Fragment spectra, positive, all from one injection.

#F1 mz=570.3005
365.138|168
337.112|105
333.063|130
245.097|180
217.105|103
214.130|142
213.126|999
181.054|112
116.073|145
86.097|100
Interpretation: Ion C26H44N5O7S+, likely [M+H]+ of C26H43N5O7S; structure open. Confidence 0.78. Retention time: 3.9 min.
Assigned peaks: m/z 337.112 C17H21O5S+; m/z 217.105 C14H17S+; m/z 213.126 C10H17N2O3+; m/z 86.097 C5H12N+

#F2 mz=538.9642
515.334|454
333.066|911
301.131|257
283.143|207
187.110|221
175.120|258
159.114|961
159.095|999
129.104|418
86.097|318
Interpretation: By mass alone: 129.104 C6H13N2O+, 86.097 C5H12N+. Retention time: 3.9 min.

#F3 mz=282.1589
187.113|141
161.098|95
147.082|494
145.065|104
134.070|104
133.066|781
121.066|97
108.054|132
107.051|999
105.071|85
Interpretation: By mass alone: 121.066 C8H9O+, 107.051 C7H7O+, 105.071 C8H9+. Retention time: 4.0 min.

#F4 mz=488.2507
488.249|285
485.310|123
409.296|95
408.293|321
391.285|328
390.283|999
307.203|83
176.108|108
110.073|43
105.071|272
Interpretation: Losses from the precursor: SO3 to 408.293. By mass alone: 105.071 C8H9+. Formula candidates: C24H42NO5S2+ 0.25. Retention time: 4.0 min.

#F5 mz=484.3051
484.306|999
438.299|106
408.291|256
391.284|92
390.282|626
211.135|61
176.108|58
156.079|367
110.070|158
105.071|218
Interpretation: Losses from the precursor: CH2O2 to 438.299. By mass alone: 105.071 C8H9+. Retention time: 4.0 min.

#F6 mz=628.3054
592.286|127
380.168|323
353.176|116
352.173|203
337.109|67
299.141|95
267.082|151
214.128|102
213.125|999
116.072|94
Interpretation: Losses from the precursor: 2 H2O to 592.286. By mass alone: 116.072 C5H10NO2+. Retention time: 4.0 min.

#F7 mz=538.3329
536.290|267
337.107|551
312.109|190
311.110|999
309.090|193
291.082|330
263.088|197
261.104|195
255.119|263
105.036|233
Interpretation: Unknown. Retention time: 4.0 min.

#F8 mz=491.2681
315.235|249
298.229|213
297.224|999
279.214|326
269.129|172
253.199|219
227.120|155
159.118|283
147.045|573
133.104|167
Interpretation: Tentative composition C27H39O8+. Confidence 0.53. Retention time: 4.0 min.
Assigned peaks: m/z 315.235 C21H31O2+; m/z 297.224 C21H29O+; m/z 279.214 C21H27+; m/z 159.118 C12H15+; m/z 147.045 C9H7O2+

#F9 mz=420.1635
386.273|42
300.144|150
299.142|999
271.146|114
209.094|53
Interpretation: Ion C20H26N3O5S+, likely [M+H]+ of C20H25N3O5S; structure open. Confidence 0.74. Retention time: 4.1 min.
Assigned peaks: m/z 271.146 C16H19N2O2+; m/z 209.094 C10H13N2O3+

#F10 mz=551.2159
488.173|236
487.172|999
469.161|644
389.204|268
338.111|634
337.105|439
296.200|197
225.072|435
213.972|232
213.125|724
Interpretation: Unknown. Retention time: 4.1 min.

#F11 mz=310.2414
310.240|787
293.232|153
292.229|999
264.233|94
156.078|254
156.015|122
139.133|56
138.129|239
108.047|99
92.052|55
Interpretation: Tentative composition C18H32NO3+. A better scan would help confirm this. Confidence 0.67. Retention time: 4.1 min.
Assigned peaks: m/z 310.240 C18H32NO3+ precursor; m/z 292.229 C18H30NO2+ (loss of H2O); m/z 264.233 C17H30NO+ (loss of CH2O2); m/z 138.129 C9H16N+

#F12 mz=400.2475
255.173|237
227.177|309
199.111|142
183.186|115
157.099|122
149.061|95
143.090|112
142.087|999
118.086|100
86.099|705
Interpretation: By mass alone: 118.086 C5H12NO2+. Retention time: 4.1 min.

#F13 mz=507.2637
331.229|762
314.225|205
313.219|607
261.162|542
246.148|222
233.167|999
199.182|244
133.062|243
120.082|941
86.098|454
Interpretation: Losses from the precursor: C6H8O6 to 331.229. By mass alone: 120.082 C8H10N+, 86.098 C5H12N+. Retention time: 4.2 min.

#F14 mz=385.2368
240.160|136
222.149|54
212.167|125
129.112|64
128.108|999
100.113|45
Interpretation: Tentative composition C22H34NaO4+. This ion alone may not settle the call. Some main peaks are unassigned, so the spectrum may be mixed. Retention time: 4.2 min.

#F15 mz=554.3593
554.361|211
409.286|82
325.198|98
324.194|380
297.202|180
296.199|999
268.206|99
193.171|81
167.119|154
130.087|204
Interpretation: No annotation. Retention time: 4.2 min.

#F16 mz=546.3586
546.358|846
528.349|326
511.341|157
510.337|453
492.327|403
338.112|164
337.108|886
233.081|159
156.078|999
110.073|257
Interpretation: Likely His-CA, CC(CCC(=O)NC(Cc1cnc[nH]1)C(=O)O)C1CCC2C3C(O)CC4CC(O)CCC4(C)C3CC(O)C12C or a close isomer (C30H47N3O6, [M+H]+). Confidence 0.88. Retention time: 4.3 min.
Possible structures for C30H47N3O6 [M+H]+ (probability): His-CA, CC(CCC(=O)NC(Cc1cnc[nH]1)C(=O)O)C1CCC2C3C(O)CC4CC(O)CCC4(C)C3CC(O)C12C: 26%; CC(CCC(=O)c1ncc(CC(N)C(=O)O)[nH]1)C1CCC2C3C(O)CC4CC(O)CCC4(C)C3CC(O)C12C: 6%; not listed: 68%
Assigned peaks: m/z 546.358 C30H48N3O6+ precursor; m/z 528.349 C30H46N3O5+ (loss of H2O); m/z 510.337 C30H44N3O4+ (loss of 2 H2O); m/z 492.327 C30H42N3O3+ (loss of 3 H2O); m/z 156.078 C6H10N3O2+; m/z 110.073 C5H8N3+

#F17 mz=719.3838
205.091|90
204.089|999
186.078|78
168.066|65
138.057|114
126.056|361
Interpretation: Tentative composition C34H59N2O12S+. Confidence 0.50. Retention time: 4.3 min.
Assigned peaks: m/z 204.089 C8H14NO5+; m/z 186.078 C8H12NO4+; m/z 168.066 C8H10NO3+; m/z 138.057 C7H8NO2+; m/z 126.056 C6H8NO2+

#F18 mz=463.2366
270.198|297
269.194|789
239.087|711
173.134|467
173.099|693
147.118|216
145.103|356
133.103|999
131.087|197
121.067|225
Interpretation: Tentative composition C25H35O8+. Confidence 0.78. Retention time: 4.4 min.
Possible structures for C25H34O8 [M+H]+ (probability): 6-dehydrotestosterone 17-glucosiduronic acid, CC12CCC(=O)C=C1C=CC1C2CCC2(C)C(OC3OC(C(=O)O)C(O)C(O)C3O)CCC12: 32%; CC(=O)OC1CCC2C3CCC4=CC(=O)CCC4(C)C3C(OC(=O)CCOC(=O)O)CC12C: 7%; CC12CCC3C(CC=C4C=C(OC5OC(C(=O)O)C(O)C(O)C5O)CCC43C)C1CCC2=O: 4%; not listed: 57%
Assigned peaks: m/z 239.087 C19H11+; m/z 173.134 C13H17+; m/z 147.118 C11H15+; m/z 145.103 C11H13+; m/z 133.103 C10H13+; m/z 131.087 C10H11+; m/z 121.067 C8H9O+

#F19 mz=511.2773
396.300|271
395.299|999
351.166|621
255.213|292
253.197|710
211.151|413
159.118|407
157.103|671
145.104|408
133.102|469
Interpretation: Ion C27H43O7S+, likely [M+H]+ of C27H42O7S; structure open. Confidence 0.74. Retention time: 4.5 min.
Assigned peaks: m/z 395.299 C24H43O2S+; m/z 351.166 C19H27O4S+; m/z 255.213 C19H27+; m/z 253.197 C19H25+; m/z 211.151 C13H23S+; m/z 159.118 C12H15+; m/z 157.103 C12H13+; m/z 133.102 C10H13+

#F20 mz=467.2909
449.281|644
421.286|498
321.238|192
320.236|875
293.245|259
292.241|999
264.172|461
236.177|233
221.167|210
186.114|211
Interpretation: Tentative composition C23H39N4O6+. Confidence 0.56. Retention time: 4.5 min.
Assigned peaks: m/z 449.281 C23H37N4O5+ (loss of H2O); m/z 421.286 C22H37N4O4+ (loss of CH2O2); m/z 320.236 C18H30N3O2+; m/z 292.241 C17H30N3O+; m/z 264.172 C14H22N3O2+; m/z 236.177 C13H22N3O+; m/z 221.167 C13H21N2O+; m/z 186.114 C9H16NO3+

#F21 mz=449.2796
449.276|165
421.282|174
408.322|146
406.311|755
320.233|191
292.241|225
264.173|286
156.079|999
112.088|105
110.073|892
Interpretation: Tentative composition C23H37N4O5+. Confidence 0.77. Retention time: 4.5 min.
Assigned peaks: m/z 449.276 C23H37N4O5+ precursor; m/z 421.282 C22H37N4O4+ (loss of CO); m/z 292.241 C17H30N3O+; m/z 264.173 C14H22N3O2+; m/z 112.088 C5H10N3+; m/z 110.073 C5H8N3+

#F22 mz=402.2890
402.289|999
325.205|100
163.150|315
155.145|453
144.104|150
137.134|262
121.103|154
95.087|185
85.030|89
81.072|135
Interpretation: Ion C21H40NO6+, likely [M+H]+ of C21H39NO6; structure open. Confidence 0.90. Retention time: 4.6 min.
Assigned peaks: m/z 402.289 C21H40NO6+ precursor; m/z 325.205 C18H29O5+ (loss of C3H11NO); m/z 163.150 C12H19+; m/z 155.145 C10H19O+; m/z 144.104 C7H14NO2+; m/z 137.134 C10H17+; m/z 121.103 C9H13+; m/z 95.087 C7H11+; m/z 85.030 C4H5O2+; m/z 81.072 C6H9+

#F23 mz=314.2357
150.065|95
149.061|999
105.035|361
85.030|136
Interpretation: Tentative composition C17H32NO4+. A better scan would help confirm this. Confidence 0.82. Retention time: 4.6 min.
Assigned peaks: m/z 149.061 C9H9O2+; m/z 105.035 C7H5O+; m/z 85.030 C4H5O2+

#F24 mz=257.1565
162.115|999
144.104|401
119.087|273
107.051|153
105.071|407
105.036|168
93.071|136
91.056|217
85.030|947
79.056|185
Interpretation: Ion formula C17H21O2+; adduct and structure open. A better scan would help confirm this. Retention time: 4.6 min.

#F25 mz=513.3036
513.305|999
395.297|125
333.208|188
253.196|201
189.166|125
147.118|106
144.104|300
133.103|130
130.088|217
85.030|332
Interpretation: Tentative composition C26H45N2O6S+. Confidence 0.56. Retention time: 4.7 min.
Possible structures for C26H44N2O6S [M+H]+ (probability): CCCCCCCC=CC=CC=CC(CC(=O)OC(CC(=O)[O-])C[N+](C)(C)C)SCC(N)C(=O)O (in silico): 15%; not listed: 85%
Assigned peaks: m/z 513.305 C26H45N2O6S+ precursor; m/z 333.208 C20H29O4+; m/z 253.196 C19H25+; m/z 189.166 C14H21+; m/z 147.118 C11H15+; m/z 144.104 C7H14NO2+; m/z 133.103 C10H13+; m/z 130.088 C6H12NO2+; m/z 85.030 C4H5O2+

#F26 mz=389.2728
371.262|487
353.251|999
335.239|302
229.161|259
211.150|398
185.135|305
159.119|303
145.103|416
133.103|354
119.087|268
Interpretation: Likely CC(CCC(=O)O)C1CCC2C3C(O)C(O)C4CC(O)CCC4(C)C3CC(O)C12C or a close isomer (C24H40O6, [M+H-2H2O]+). Confidence 0.82. Retention time: 4.7 min.
Possible structures (probability): 3beta,7alpha,12alpha-Trihydroxychol-5-en-24-oic Acid, CC(CCC(=O)O)C1CCC2C3C(O)C=C4CC(O)CCC4(C)C3CC(O)C12C as [M+H-H2O]+: 11%; CC(CCC(=O)O)C1CCC2C3C(O)C(O)C4CC(O)CCC4(C)C3CC(O)C12C as [M+H-2H2O]+: 5%; CC(CCC(=O)O)C1CCC2C3C(=O)C(O)C4CC(O)CCC4(C)C3CCC12C as [M+H-H2O]+: 4%; not listed: 80%
Assigned peaks: m/z 371.262 C24H35O3+ (loss of H2O); m/z 353.251 C24H33O2+ (loss of 2 H2O); m/z 335.239 C24H31O+ (loss of 3 H2O); m/z 229.161 C16H21O+; m/z 211.150 C16H19+; m/z 185.135 C14H17+; m/z 159.119 C12H15+; m/z 145.103 C11H13+; m/z 133.103 C10H13+; m/z 119.087 C9H11+

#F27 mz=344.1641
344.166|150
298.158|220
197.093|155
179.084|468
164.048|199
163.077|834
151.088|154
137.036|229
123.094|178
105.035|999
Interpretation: Losses from the precursor: CH2O2 to 298.158. By mass alone: 123.094 C7H11N2+. Retention time: 4.7 min.

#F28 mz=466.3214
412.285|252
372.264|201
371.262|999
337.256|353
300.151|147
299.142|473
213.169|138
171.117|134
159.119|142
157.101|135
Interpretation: Tentative composition C26H44NO6+. Class: Steroids and steroid derivatives. Confidence 0.69. Retention time: 4.8 min.
Assigned peaks: m/z 412.285 C26H38NO3+ (loss of 3 H2O); m/z 371.262 C24H35O3+ (loss of C2H9NO3); m/z 337.256 C24H33O+; m/z 171.117 C13H15+; m/z 159.119 C12H15+; m/z 157.101 C12H13+

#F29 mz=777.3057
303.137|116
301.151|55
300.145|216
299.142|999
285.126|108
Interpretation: Ion C39H45N4O13+, likely [M+H]+ of C39H44N4O13; structure open. Class: Tetrapyrroles and derivatives. Confidence 0.77. Retention time: 4.8 min.
Assigned peaks: m/z 285.126 C16H17N2O3+

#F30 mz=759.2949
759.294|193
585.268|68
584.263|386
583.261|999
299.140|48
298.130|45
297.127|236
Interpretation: Ion C39H43N4O12+, likely [M+H]+ of C39H42N4O12; structure open. Class: Tetrapyrroles and derivatives. A better scan would help confirm this. Confidence 0.86. Retention time: 4.8 min.
Assigned peaks: m/z 759.294 C39H43N4O12+ precursor; m/z 299.140 C17H19N2O3+

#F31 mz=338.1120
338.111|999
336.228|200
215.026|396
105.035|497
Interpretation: Tentative composition C18H18NaO5+. The selected precursor is its M+1 isotope peak. Retention time: 4.8 min.

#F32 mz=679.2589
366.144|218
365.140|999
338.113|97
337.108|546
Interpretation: Formula candidates: C31H44NaO15+ 0.11. Retention time: 4.9 min.

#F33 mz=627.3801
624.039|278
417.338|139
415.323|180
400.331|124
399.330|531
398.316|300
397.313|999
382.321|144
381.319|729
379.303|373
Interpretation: Tentative composition C33H55O11+. Confidence 0.65. Retention time: 4.9 min.
Assigned peaks: m/z 417.338 C27H45O3+; m/z 415.323 C27H43O3+; m/z 399.330 C27H43O2+; m/z 397.313 C27H41O2+; m/z 381.319 C27H41O+

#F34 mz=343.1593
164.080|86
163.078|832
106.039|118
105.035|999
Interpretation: Tentative composition C20H24ClN2O+. A better scan would help confirm this. Confidence 0.66. Retention time: 4.9 min.
Assigned peaks: m/z 105.035 C7H5O+

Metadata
Organism: Homo sapiens
Acquired on: maXis
Preparation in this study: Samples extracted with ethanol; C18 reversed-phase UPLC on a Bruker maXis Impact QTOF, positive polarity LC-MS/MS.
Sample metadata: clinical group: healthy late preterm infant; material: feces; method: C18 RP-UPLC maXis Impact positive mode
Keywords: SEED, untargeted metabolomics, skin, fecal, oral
